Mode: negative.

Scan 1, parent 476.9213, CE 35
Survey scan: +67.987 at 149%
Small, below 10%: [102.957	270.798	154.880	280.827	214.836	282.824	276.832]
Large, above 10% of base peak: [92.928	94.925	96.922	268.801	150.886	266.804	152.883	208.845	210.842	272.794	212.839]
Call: Reads as inorganic or metal-containing ion. (p = 0.65). It comes off at 0.6 min.

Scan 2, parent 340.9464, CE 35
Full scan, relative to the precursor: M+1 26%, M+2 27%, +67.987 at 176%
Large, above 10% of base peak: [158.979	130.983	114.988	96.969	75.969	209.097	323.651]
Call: Reads as inorganic or metal-containing ion. (p = 0.80). It comes off at 0.6 min.

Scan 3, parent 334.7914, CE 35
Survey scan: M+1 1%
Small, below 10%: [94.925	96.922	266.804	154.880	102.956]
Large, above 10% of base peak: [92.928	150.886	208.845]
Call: Reads as inorganic or metal-containing ion. (p = 0.80). It comes off at 0.7 min.

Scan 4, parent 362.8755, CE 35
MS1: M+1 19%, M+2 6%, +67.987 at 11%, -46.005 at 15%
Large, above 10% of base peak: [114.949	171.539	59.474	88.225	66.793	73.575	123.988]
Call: Reads as inorganic or metal-containing ion. This scan alone may not settle the call. (p = 0.78). It comes off at 0.5 min.

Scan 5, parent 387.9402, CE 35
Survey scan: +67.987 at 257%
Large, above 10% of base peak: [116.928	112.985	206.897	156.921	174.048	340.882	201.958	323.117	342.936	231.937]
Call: Reads as inorganic or metal-containing ion. (p = 0.65). It comes off at 0.6 min.

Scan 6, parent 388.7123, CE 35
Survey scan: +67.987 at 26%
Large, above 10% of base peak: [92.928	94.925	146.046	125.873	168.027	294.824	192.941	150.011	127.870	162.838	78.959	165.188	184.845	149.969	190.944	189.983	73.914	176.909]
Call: Reads as inorganic or metal-containing ion. (p = 0.65). It comes off at 0.7 min.

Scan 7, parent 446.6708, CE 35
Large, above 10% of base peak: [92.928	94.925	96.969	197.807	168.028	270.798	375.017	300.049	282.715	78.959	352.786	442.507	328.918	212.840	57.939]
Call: Reads as inorganic or metal-containing ion. (p = 0.65). It comes off at 0.7 min.

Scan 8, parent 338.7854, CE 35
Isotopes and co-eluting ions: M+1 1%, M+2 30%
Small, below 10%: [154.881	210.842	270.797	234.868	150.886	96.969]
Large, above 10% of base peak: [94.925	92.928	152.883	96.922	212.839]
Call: Reads as inorganic or metal-containing ion. (p = 0.80). It comes off at 0.7 min.

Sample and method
Species: Vibrio cholerae
Instrument: Thermo Fusion Orbitrap
Study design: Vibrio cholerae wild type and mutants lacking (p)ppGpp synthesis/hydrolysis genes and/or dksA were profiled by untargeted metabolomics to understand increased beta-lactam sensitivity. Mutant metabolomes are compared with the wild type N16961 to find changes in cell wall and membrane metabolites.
Run details: method: rp neg; material: bacterial cells; strain: N16961 background; factor: mutanat; sample source: Bacterial origin
Title: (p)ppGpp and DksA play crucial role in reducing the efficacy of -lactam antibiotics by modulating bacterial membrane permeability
